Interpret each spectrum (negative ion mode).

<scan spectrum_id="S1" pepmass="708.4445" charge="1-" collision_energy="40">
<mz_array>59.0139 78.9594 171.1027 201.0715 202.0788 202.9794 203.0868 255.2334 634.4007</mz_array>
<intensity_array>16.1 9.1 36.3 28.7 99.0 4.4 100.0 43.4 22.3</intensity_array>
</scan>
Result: Fragments with one fitting formula: 171.1027 C9H15O3-, 59.0139 C2H3O2-. Formula: undetermined. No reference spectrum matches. Observed at 0.4 min.

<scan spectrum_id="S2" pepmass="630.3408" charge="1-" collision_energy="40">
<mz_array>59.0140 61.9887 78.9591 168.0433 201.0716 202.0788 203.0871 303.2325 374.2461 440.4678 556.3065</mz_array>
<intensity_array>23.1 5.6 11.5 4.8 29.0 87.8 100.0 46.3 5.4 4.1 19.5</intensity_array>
<assignment>"C2H3O2-" "" "O3P-" "" "" "" "" "C20H31O2-" "C19H37NO4P-" "" "C28H47NO8P-"</assignment>
</scan>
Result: Best ion formula, uncertain: C29H54NNaO10P-. This ion alone may not settle the call. Observed at 0.4 min.

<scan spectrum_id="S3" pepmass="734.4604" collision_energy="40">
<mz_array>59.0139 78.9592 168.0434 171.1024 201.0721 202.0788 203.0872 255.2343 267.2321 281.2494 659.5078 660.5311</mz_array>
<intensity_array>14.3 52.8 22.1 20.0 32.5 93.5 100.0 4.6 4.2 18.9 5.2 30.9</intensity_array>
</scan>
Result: Fragments with one fitting formula: 171.1024 C9H15O3-, 59.0139 C2H3O2-. Formula: undetermined. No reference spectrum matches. Observed at 0.4 min.

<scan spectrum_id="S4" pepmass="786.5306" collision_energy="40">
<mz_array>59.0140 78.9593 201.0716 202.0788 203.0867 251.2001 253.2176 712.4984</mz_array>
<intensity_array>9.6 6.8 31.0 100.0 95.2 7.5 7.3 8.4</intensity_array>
<assignment>"C2H3O2-" "O3P-" "" "" "" "" "C16H29O2-" ""</assignment>
</scan>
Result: Best ion formula, uncertain: C42H77NO10P-. Observed at 0.5 min.

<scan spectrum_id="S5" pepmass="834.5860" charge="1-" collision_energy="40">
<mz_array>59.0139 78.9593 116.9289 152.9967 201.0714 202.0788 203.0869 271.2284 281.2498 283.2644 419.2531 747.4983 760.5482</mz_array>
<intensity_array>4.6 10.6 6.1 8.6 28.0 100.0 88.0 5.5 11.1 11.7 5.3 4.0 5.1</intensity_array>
<assignment>"C2H3O2-" "O3P-" "" "C3H6O5P-" "" "" "" "C16H31O3-" "" "C18H35O2-" "" "" "C41H79NO9P-"</assignment>
</scan>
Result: Best ion formula, uncertain: C44H85NO11P-. This ion alone may not settle the call. Observed at 0.5 min.

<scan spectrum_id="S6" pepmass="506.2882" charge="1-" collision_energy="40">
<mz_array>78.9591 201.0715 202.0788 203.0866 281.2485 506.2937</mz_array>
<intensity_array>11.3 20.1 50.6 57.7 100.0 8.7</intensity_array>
<assignment>"O3P-" "" "" "" "C18H33O2-" "C24H45NO8P- precursor"</assignment>
</scan>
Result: C24H45NO8P-; most likely C24H46NO8P as [M-H]-. No structure assigned. Observed at 0.5 min.
Possible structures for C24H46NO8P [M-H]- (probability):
CCCCCCCCC=CCCCCCCCC(=O)OCC(COP(=O)(O)OCCN)OC=O (in silico), p=0.09
CCCCCCCCC=CCCCCCCCC(=O)OC(COC=O)COP(=O)(O)OCCN (in silico), p=0.08
other, p=0.83

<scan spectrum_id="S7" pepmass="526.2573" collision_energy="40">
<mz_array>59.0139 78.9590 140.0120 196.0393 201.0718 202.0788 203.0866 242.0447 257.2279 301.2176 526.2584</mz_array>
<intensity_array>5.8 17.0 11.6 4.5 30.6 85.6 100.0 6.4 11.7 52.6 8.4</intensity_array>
<assignment>"C2H3O2-" "O3P-" "C2H7NO4P-" "" "" "" "" "" "C19H29-" "C20H29O2-" "C26H41NO8P- precursor"</assignment>
</scan>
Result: C26H41NO8P-; most likely C26H42NO8P as [M-H]-. No structure assigned. Observed at 0.5 min.
Possible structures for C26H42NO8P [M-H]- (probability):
CCC=CCC=CCC=CCC=CCC=CCCCC(=O)OC(COC=O)COP(=O)(O)OCCN (in silico), p=0.09
CCC=CCC=CCC=CCC=CCC=CCCCC(=O)OCC(COP(=O)(O)OCCN)OC=O (in silico), p=0.07
other, p=0.84

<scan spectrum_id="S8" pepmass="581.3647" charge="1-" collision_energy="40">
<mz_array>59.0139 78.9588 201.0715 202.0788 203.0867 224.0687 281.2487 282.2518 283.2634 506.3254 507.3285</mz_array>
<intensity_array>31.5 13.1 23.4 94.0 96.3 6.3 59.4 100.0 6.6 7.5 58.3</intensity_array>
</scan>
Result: Composition C28H55NO9P-; not identified further. The selected precursor is its M+1 isotope peak. Observed at 0.5 min.

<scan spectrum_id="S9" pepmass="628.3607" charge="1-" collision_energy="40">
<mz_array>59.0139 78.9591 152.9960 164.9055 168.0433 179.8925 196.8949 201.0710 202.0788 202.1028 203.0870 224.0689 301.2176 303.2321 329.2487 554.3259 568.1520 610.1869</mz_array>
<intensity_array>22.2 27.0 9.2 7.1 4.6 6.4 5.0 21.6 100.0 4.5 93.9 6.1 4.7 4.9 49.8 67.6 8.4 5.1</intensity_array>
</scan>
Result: Candidate ion formulas, none certain: C32H55NO9P- 0.71. The first would be C32H56NO9P as [M-H]-. Assuming C32H55NO9P-: peaks explained: 554.3259 C29H49NO7P-, 329.2487 C22H33O2-, 301.2176 C20H29O2-, 224.0689 C7H15NO5P-, 168.0433 C4H11NO4P-, 152.9960 C3H6O5P-, 78.9591 O3P-, 59.0139 C2H3O2-. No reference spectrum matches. Observed at 0.5 min.

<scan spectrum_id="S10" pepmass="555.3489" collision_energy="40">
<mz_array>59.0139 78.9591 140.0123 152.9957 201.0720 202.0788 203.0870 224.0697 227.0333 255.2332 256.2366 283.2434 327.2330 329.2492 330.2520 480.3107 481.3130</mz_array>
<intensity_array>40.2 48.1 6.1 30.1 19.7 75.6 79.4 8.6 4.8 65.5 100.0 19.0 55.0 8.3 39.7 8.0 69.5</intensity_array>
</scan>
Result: Composition C26H53NO9P-; not identified further. Class: Glycerophospholipids. The selected precursor is its M+1 isotope peak. The spectrum may be mixed. Observed at 0.5 min.

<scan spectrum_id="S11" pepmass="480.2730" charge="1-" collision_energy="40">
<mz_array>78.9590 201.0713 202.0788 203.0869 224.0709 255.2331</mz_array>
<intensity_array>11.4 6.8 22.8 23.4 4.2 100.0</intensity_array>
<assignment>"O3P-" "" "" "" "C14H10NO2-" "C16H31O2-"</assignment>
</scan>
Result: C22H43NO8P-; most likely C22H44NO8P as [M-H]-. No structure assigned. The spectrum may be mixed. Observed at 0.5 min.
Possible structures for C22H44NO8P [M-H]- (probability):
CCCCCCCCCCCCCCCC(=O)OCC(COP(=O)(O)OCCN)OC=O (in silico), p=0.10
1,2-diheptanoyl-glycero-3-phosphocholine, CCCCCCC(=O)OCC(COP(=O)([O-])OCC[N+](C)(C)C)OC(=O)CCCCCC, p=0.09
other, p=0.81

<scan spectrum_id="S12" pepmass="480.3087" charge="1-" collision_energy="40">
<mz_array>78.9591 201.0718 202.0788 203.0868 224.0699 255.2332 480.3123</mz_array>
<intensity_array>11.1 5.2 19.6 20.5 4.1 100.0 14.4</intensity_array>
<assignment>"O3P-" "" "" "" "C7H15NO5P-" "C16H31O2-" "C23H47NO7P- precursor"</assignment>
</scan>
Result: C23H47NO7P-; most likely C23H48NO7P as [M-H]-. No structure assigned. Class: Glycerophospholipids. Observed at 0.5 min.
Possible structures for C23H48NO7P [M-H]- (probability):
CCCCCCCCCCCCCCCC(=O)OCC(O)COP(=O)(O)OCCN(C)C, p=0.30
other, p=0.70

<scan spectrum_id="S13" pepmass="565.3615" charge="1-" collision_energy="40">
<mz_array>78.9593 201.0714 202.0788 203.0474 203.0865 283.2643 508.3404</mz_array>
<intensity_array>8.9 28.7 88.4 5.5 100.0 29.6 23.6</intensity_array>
<assignment>"O3P-" "" "" "C8H12O4P-" "" "C18H35O2-" "C25H51NO7P-"</assignment>
</scan>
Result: C27H54N2O8P-; most likely C27H55N2O8P as [M-H]-. No structure assigned. Observed at 0.5 min.
Possible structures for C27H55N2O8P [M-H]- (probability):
CCCCCCCCCCCCCCCCCC(=O)OCC(COP(=O)([O-])OCC[N+](C)(C)C)OC(N)=O (in silico), p=0.17
other, p=0.83

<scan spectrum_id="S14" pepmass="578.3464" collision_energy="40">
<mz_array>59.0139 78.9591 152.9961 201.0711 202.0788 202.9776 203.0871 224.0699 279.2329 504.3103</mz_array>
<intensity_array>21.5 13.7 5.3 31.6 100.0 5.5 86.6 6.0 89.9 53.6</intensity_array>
<assignment>"C2H3O2-" "O3P-" "C3H6O5P-" "" "" "" "" "C7H15NO5P-" "C18H31O2-" "C25H47NO7P-"</assignment>
</scan>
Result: Best ion formula, uncertain: C28H53NO9P-. Class: Glycerophospholipids. Observed at 0.5 min.

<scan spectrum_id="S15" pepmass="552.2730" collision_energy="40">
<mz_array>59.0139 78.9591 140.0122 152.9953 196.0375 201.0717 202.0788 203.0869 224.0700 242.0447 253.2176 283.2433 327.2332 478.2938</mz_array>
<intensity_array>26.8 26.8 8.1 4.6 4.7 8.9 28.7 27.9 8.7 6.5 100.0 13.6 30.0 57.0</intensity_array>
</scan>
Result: Candidate ion formulas, none certain: C28H43NO8P- 0.90. The first would be C28H44NO8P as [M-H]-. Assuming C28H43NO8P-: peaks explained: 327.2332 C22H31O2-, 283.2433 C21H31-, 253.2176 C16H29O2-, 224.0700 C7H15NO5P-, 196.0375 C5H11NO5P-, 152.9953 C3H6O5P-, 140.0122 C2H7NO4P-, 78.9591 O3P-, 59.0139 C2H3O2-. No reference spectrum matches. Observed at 0.6 min.

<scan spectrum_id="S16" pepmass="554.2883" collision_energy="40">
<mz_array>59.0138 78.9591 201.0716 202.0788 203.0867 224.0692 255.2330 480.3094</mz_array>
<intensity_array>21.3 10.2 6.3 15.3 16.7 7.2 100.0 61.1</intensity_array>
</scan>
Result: Candidate ion formulas, none certain: C28H45NO8P- 0.70. The first would be C28H46NO8P as [M-H]-. Assuming C28H45NO8P-: assigned ions: 255.2330 C16H31O2-, 224.0692 C7H15NO5P-, 78.9591 O3P-, 59.0138 C2H3O2-. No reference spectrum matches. The spectrum may be mixed. Observed at 0.6 min.

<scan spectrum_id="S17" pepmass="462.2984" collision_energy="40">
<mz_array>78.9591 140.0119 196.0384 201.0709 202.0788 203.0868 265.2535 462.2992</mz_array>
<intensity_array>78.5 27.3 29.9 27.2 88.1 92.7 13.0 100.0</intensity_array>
<assignment>"O3P-" "C2H7NO4P-" "C5H11NO5P-" "" "" "" "C18H33O-" "C23H45NO6P- precursor"</assignment>
</scan>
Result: C23H45NO6P-; most likely C23H46NO6P as [M-H]-. No structure assigned. Class: Glycerophospholipids. Observed at 0.6 min.

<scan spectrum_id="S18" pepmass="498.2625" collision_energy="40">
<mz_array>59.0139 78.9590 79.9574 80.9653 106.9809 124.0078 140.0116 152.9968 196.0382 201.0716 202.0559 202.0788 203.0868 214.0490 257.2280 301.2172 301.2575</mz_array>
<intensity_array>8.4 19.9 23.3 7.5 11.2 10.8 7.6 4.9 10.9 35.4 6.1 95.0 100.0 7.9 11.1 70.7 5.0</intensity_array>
<assignment>"C2H3O2-" "O3P-" "" "" "" "" "C2H7NO4P-" "C3H6O5P-" "C5H11NO5P-" "" "" "" "" "C5H13NO6P-" "C19H29-" "C20H29O2-" ""</assignment>
</scan>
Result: Tentatively the lipid LPE 20:5 (C25H42NO7P, [M-H]-). The spectrum may be mixed. Observed at 0.6 min.

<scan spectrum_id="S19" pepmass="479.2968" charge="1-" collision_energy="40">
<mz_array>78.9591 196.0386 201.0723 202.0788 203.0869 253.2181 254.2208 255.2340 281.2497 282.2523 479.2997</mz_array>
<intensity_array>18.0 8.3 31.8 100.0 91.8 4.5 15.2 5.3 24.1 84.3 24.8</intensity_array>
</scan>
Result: Probably LPE 18:1, C23H46NO7P, as [M-H]-. The selected precursor is its M+1 isotope peak. Observed at 0.6 min.

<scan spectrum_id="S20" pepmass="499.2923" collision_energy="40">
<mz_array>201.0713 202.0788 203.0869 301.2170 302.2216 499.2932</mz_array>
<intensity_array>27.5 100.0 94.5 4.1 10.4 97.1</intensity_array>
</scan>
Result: Candidate ion formulas, none certain: C27H39N4O5- 0.27. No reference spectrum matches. Observed at 0.6 min.

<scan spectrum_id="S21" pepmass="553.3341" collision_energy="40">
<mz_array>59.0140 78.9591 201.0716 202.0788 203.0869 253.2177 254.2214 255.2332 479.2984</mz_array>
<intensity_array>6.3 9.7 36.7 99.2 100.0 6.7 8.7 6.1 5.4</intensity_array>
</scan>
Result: Best ion formula, uncertain: C26H51NO9P-. Class: Glycerophospholipids. The selected precursor is its M+1 isotope peak. The spectrum may be mixed. Observed at 0.6 min.

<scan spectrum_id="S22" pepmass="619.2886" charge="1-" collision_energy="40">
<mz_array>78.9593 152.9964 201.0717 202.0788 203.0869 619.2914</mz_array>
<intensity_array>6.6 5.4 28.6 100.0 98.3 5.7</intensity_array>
<assignment>"O3P-" "C3H6O5P-" "" "" "" "C29H48O12P- precursor"</assignment>
</scan>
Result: Probably LPI 20:4, C29H49O12P, as [M-H]-. This scan alone may not settle the call. Observed at 0.7 min.

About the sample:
Acquired on: Thermo Orbitrap Exploris 120
Sample: run type: pooled QC; material: Colon; chromatography: HILIC; Atlantis Premier BEH Z-HILIC Column (2.1 × 100 mm, 1.7 μm)
Project: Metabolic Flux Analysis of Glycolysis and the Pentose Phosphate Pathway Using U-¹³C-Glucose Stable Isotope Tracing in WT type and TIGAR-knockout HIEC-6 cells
